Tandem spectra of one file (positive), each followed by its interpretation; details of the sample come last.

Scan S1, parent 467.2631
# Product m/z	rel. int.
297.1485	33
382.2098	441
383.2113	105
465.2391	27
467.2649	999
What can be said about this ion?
Best ion formula, uncertain: C24H36N4NaO4+. Retention 3.3 min.
Peak formulas, by exact mass: 382.2098 C20H29N3NaO3+ (loss of C4H7NO); 467.2649 C24H36N4NaO4+ precursor
Structure candidates for C24H36N4O4 [M+Na]+, most likely first: 0.11 CCCNC(=O)N(C)CC1Oc2ncc(C3=CCCC3)cc2C(=O)N(C(C)CO)CC1C; 0.06 CC(C)NC(=O)N(C)CC1Oc2ccc(NC(=O)C3CC3)cc2C(=O)N(C(C)C)CC1C (in silico); 0.04 CC(C)NC(=O)N1CCC(CC(=O)O)C(CCN2CC3CC(C2)c2cccc(=O)n2C3)C1; 0.79 other

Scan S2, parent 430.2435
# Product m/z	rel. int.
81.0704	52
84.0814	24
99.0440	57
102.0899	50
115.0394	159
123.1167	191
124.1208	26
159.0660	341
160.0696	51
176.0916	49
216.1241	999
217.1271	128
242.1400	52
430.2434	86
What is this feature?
Likely COC(=O)CCC(=O)OCCN1C(C)(C)CC(OC(=O)CCC(=O)OC)CC1(C)C (C21H35NO8, [M+H]+). Class: Carboxylic acids and derivatives. Retention 3.4 min.
Peak formulas, by exact mass: 81.0704 C6H9+; 99.0440 C5H7O2+; 115.0394 C5H7O3+ (*C(=O)CCC(=O)OC); 123.1167 C9H15+; 159.0660 C7H11O4+ (*CCOC(=O)CCC(=O)OC); 176.0916 C7H14NO4+; 216.1241 C10H18NO4+; 242.1400 C12H20NO4+; 430.2434 C21H36NO8+ precursor
Structure candidates for C21H35NO8 [M+H]+, most likely first: 0.78 COC(=O)CCC(=O)OCCN1C(C)(C)CC(OC(=O)CCC(=O)OC)CC1(C)C; 0.22 other

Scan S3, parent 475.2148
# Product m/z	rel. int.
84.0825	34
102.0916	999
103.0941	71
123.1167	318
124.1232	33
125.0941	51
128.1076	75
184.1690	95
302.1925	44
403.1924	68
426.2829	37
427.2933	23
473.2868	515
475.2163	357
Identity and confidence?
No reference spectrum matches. No formula scored well. Retention 3.7 min.

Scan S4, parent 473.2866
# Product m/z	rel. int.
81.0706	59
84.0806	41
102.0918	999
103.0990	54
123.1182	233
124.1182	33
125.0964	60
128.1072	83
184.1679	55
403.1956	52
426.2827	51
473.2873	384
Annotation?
Best ion formula, uncertain: C23H41N2O8+. Retention 3.8 min.
Peak formulas, by exact mass: 81.0706 C6H9+; 84.0806 C5H10N+; 102.0918 C5H12NO+; 125.0964 C8H13O+; 128.1072 C7H14NO+; 473.2873 C23H41N2O8+ precursor

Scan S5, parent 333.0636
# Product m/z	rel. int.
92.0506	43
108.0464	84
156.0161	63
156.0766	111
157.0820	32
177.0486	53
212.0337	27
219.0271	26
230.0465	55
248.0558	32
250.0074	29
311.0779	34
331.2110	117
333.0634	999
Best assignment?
Ion C12H14N4NaO4S+, likely [M+Na]+ of C12H14N4O4S; structure open. Class: Benzene and substituted derivatives. Retention 3.8 min.
Peak formulas, by exact mass: 92.0506 C6H6N+; 156.0766 C6H10N3O2+; 177.0486 C9H9N2S+; 248.0558 C10H8N4O4+•; 333.0634 C12H14N4NaO4S+ precursor
Structure candidates for C12H14N4O4S [M+Na]+, most likely first: 0.30 Sulfadimethoxine, COc1cc(NS(=O)(=O)c2ccc(N)cc2)nc(OC)n1; 0.11 Sulfadoxine, COc1ncnc(NS(=O)(=O)c2ccc(N)cc2)c1OC; 0.06 sulphamoprine, COc1cc(OC)nc(NS(=O)(=O)c2ccc(N)cc2)n1; 0.53 other

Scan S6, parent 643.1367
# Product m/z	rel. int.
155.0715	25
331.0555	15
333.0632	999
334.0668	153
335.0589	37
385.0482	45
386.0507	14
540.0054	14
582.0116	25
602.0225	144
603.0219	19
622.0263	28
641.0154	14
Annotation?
Best ion formula, uncertain: C24H28N8NaO8S2+. Retention 3.9 min.

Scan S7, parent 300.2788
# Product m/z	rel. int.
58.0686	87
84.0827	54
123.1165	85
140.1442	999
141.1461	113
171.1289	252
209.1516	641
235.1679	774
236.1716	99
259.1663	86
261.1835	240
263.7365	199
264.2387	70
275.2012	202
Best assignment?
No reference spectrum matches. No formula scored well. Retention 4.0 min.

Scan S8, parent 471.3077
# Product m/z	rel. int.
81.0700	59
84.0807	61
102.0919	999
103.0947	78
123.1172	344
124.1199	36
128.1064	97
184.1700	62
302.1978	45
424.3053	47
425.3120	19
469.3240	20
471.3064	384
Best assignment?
Ion C24H43N2O7+, likely [M+H]+ of C24H42N2O7; structure open. Retention 4.7 min.
Peak formulas, by exact mass: 81.0700 C6H9+; 84.0807 C5H10N+; 102.0919 C5H12NO+; 123.1172 C9H15+; 128.1064 C7H14NO+; 184.1700 C11H22NO+; 302.1978 C15H28NO5+; 471.3064 C24H43N2O7+ precursor

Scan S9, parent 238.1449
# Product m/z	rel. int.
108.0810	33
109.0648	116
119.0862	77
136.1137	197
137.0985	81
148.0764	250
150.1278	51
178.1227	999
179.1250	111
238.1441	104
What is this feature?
Ion C13H20NO3+, likely [M+H]+ of C13H19NO3; structure open. Retention 4.9 min.
Peak formulas, by exact mass: 109.0648 C7H9O+; 119.0862 C9H11+; 148.0764 C9H10NO+ (loss of C4H10O2); 150.1278 C10H16N+ (loss of C3H4O3); 178.1227 C11H16NO+ (loss of C2H4O2); 238.1441 C13H20NO3+ precursor

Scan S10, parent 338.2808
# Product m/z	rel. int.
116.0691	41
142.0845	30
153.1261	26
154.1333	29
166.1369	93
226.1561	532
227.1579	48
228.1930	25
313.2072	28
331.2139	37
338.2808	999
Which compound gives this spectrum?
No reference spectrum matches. Candidate ion formulas, none certain: C19H36N3O2+, score 0.10. Retention 4.9 min.

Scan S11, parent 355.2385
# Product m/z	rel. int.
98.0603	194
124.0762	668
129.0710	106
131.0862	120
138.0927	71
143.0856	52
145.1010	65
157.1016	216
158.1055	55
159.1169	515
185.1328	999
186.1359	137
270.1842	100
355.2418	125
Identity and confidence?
Best ion formula, uncertain: C22H31N2O2+. Retention 5.1 min.
Peak formulas, by exact mass: 98.0603 C5H8NO+; 124.0762 C7H10NO+; 129.0710 C10H9+; 131.0862 C10H11+; 138.0927 C8H12NO+; 143.0856 C11H11+; 145.1010 C11H13+; 157.1016 C12H13+; 159.1169 C12H15+; 185.1328 C14H17+; 270.1842 C18H24NO+ (loss of C4H7NO); 355.2418 C22H31N2O2+ precursor

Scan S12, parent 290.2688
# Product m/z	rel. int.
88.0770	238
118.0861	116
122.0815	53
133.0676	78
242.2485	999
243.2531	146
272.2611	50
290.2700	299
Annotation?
Ion C16H36NO3+, likely [M+H]+ of C16H35NO3; structure open. Class: Organonitrogen compounds. Retention 5.3 min.
Peak formulas, by exact mass: 118.0861 C5H12NO2+; 122.0815 C4H12NO3+; 242.2485 C15H32NO+ (loss of CH4O2); 290.2700 C16H36NO3+ precursor
Structure candidates for C16H35NO3 [M+H]+, most likely first: 0.46 N,N-bis(2-hydroxyethyl)dodecan-1-amine oxide, CCCCCCCCCCCC[N+]([O-])(CCO)CCO; 0.54 other

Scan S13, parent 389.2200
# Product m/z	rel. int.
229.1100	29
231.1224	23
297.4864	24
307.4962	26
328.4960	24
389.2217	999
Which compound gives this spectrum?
Best ion formula, uncertain: C23H30N2NaO2+. A better scan would help confirm this. Retention 5.4 min.

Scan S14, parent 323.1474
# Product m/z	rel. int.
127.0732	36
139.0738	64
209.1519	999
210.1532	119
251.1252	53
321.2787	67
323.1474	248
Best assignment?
Best ion formula, uncertain: C15H24NaO6+. A better scan would help confirm this. Retention 5.4 min.
Peak formulas, by exact mass: 139.0738 C6H12NaO2+; 209.1519 C11H22NaO2+; 251.1252 C12H20NaO4+ (loss of C3H4O2); 323.1474 C15H24NaO6+ precursor

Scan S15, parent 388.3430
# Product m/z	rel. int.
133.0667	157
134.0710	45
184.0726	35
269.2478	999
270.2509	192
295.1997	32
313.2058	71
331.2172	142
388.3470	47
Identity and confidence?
Best ion formula, uncertain: C22H46NO4+. A better scan would help confirm this. Retention 6.5 min.
Peak formulas, by exact mass: 269.2478 C17H33O2+; 388.3470 C22H46NO4+ precursor

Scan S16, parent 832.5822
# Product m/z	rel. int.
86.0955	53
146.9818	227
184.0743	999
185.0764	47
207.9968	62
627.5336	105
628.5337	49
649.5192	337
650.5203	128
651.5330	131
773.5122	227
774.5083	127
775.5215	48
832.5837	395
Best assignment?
Best ion formula, uncertain: C46H84NNaO8P+. Class: Glycerophospholipids. Retention 7.0 min.
Peak formulas, by exact mass: 86.0955 C5H12N+; 146.9818 C2H5NaO4P+; 628.5337 C40H70NO4+; 773.5122 C43H75NaO8P+ (loss of C3H9N); 774.5083 C42H74NNaO8P+ (loss of C4H10); 775.5215 C43H77NaO8P+ (loss of C3H7N)

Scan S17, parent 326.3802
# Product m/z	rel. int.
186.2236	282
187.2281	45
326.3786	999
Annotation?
The ion is C22H48N+. A better scan would help confirm this. Retention 7.3 min.

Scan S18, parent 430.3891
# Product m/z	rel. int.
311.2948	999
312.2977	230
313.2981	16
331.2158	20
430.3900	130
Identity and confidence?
Tentatively bis(2-hydroxyethyl)-methyl-(2-octadecanoyloxyethyl)azanium, CCCCCCCCCCCCCCCCCC(=O)OCC[N+](C)(CCO)CCO or a related isomer (C25H52NO4, [M]+). Retention 7.4 min.
Peak formulas, by exact mass: 311.2948 C20H39O2+; 430.3900 C25H52NO4+ precursor
Structure candidates, most likely first: 0.62 bis(2-hydroxyethyl)-methyl-(2-octadecanoyloxyethyl)azanium, CCCCCCCCCCCCCCCCCC(=O)OCC[N+](C)(CCO)CCO as [M]+; 0.04 2-(2-prop-2-enoxyethoxy)ethyl octadecanoate, C=CCOCCOCCOC(=O)CCCCCCCCCCCCCCCCC as [M+NH4]+; 0.03 2-[2-[2-(methylamino)ethoxy]ethoxy]ethyl octadecanoate, CCCCCCCCCCCCCCCCCC(=O)OCCOCCOCCNC as [M+H]+; 0.31 other

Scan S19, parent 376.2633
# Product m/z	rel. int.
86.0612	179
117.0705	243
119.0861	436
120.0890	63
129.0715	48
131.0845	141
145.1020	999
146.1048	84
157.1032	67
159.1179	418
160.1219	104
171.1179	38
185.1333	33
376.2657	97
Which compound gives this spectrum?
Ion C26H34NO+, likely [M+H]+ of C26H33NO; structure open. Retention 7.5 min.
Peak formulas, by exact mass: 86.0612 C4H8NO+; 117.0705 C9H9+; 119.0861 C9H11+; 145.1020 C11H13+; 159.1179 C12H15+; 376.2657 C26H34NO+ precursor

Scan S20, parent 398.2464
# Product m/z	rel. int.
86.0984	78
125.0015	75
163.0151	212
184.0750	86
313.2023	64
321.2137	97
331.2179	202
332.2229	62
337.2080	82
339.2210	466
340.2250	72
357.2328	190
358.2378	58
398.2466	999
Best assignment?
The ion is C26H33NNaO+. Another ion of the same compound would help confirm this. Retention 7.5 min.

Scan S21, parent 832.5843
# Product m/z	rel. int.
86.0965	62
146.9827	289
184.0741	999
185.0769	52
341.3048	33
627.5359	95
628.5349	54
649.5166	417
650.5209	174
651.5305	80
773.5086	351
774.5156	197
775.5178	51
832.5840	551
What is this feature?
Best ion formula, uncertain: C46H84NNaO8P+. Class: Glycerophospholipids. Retention 7.6 min.
Peak formulas, by exact mass: 86.0965 C5H12N+; 146.9827 C2H5NaO4P+; 773.5086 C43H75NaO8P+ (loss of C3H9N); 774.5156 C43H76NaO8P+•

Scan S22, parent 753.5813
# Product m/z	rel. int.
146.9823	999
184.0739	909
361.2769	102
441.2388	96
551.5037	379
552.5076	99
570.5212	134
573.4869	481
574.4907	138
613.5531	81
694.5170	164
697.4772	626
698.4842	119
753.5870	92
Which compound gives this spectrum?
Best ion formula, uncertain: C41H83N2NaO6P+. Retention 7.8 min.
Peak formulas, by exact mass: 146.9823 C2H5NaO4P+; 441.2388 C21H39NaO6P+; 570.5212 C36H69NNaO2+; 694.5170 C38H74NNaO6P+ (loss of C3H9N); 753.5870 C41H83N2NaO6P+ precursor

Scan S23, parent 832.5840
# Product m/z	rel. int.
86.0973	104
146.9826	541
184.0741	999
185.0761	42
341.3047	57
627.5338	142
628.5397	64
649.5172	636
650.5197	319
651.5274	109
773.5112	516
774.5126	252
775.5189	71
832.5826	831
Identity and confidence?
Best ion formula, uncertain: C46H84NNaO8P+. Class: Glycerophospholipids. Retention 8.1 min.
Peak formulas, by exact mass: 86.0973 C5H12N+; 146.9826 C2H5NaO4P+; 341.3047 C21H41O3+; 773.5112 C43H75NaO8P+ (loss of C3H9N)

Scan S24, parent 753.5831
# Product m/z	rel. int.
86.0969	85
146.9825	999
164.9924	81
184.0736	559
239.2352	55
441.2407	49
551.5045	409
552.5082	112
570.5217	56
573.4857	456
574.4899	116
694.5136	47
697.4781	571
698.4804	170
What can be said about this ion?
Best ion formula, uncertain: C41H83N2NaO6P+. Retention 8.1 min.

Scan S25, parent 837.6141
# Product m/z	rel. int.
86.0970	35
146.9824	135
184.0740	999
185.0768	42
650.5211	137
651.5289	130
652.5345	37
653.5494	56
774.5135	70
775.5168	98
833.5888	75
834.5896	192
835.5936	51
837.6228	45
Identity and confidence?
Best ion formula, uncertain: C47H86N2O8P+. Retention 8.3 min.

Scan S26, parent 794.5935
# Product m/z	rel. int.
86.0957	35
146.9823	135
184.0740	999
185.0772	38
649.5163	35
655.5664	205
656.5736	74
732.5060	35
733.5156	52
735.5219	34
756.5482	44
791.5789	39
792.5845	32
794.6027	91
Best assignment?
A weak lead: PC 34:0;O2, C42H84NO10P, [M+H]+. A better scan would help confirm this. Retention 8.4 min.
Peak formulas, by exact mass: 656.5736 C39H79NO4P+

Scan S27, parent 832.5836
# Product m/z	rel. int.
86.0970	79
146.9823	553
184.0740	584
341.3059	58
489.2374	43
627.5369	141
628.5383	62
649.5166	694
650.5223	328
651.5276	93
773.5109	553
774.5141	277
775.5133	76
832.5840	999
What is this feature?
Best ion formula, uncertain: C46H84NNaO8P+. Class: Glycerophospholipids. Retention 8.6 min.
Peak formulas, by exact mass: 86.0970 C5H12N+; 146.9823 C2H5NaO4P+; 341.3059 C21H41O3+; 489.2374 C25H39NaO6P+; 773.5109 C43H75NaO8P+ (loss of C3H9N); 774.5141 C43H76NaO8P+•; 832.5840 C46H84NNaO8P+ precursor

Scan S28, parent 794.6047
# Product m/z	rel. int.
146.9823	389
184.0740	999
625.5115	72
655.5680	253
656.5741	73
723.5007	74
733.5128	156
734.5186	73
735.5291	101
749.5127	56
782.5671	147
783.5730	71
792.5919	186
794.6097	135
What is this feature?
Probably PC O-38:5, C46H84NO7P, as [M+H]+. Retention 9.1 min.
Peak formulas, by exact mass: 655.5680 C43H75O4+; 735.5291 C43H76O7P+ (loss of C3H9N); 794.6097 C46H85NO7P+ precursor

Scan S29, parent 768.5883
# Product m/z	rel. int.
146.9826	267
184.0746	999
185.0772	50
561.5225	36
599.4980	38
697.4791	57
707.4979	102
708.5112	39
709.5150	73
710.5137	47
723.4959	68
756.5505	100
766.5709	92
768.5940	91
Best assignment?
Best ion formula, uncertain: C44H83NO7P+. A better scan would help confirm this. Retention 9.1 min.
Peak formulas, by exact mass: 709.5150 C41H74O7P+ (loss of C3H9N); 710.5137 C40H73NO7P+ (loss of C4H10); 768.5940 C44H83NO7P+ precursor

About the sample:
Acquired on: impact
Run details: blank or medium control
Study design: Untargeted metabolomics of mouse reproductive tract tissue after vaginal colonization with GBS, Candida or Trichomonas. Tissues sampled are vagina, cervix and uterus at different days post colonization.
Method: C18 RP-UHPLC positive maXis Impact
